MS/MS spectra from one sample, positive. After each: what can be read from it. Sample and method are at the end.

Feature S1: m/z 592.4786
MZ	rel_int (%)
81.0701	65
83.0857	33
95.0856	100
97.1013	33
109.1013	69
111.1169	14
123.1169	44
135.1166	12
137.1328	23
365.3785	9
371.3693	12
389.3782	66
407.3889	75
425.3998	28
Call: Fragments with one fitting formula: 109.1013 C8H13+, 95.0856 C7H11+, 81.0701 C6H9+. Retention time: 6.6 min.

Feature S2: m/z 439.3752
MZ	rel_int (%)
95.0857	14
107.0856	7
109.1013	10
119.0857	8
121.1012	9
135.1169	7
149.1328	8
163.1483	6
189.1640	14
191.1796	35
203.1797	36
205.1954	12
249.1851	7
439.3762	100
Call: Likely formula C25H52O4 ([M+Na]+, ion C25H52NaO4+). Another ion of the same compound would help confirm this. Retention time: 6.6 min.

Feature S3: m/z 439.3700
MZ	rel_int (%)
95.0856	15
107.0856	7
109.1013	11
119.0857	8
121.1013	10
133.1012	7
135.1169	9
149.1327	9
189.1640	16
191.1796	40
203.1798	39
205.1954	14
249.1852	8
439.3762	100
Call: Fragments with one fitting formula: 121.1013 C9H13+, 109.1013 C8H13+, 95.0856 C7H11+. Candidate ion formulas, none certain: C27H52O2P+, score 0.27; C29H47N2O+, score 0.10. Retention time: 6.7 min.

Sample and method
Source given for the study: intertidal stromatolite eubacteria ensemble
Mass spectrometer: Q Exactive
Study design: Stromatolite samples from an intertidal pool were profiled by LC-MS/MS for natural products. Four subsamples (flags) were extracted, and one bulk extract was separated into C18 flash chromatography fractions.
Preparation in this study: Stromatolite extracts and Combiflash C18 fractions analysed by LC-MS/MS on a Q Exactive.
Sample metadata: flag: 10; setting: intertidal pool; material: stromatolite
Dataset: South African Stromatolites 03/18 Scoenmakerskop
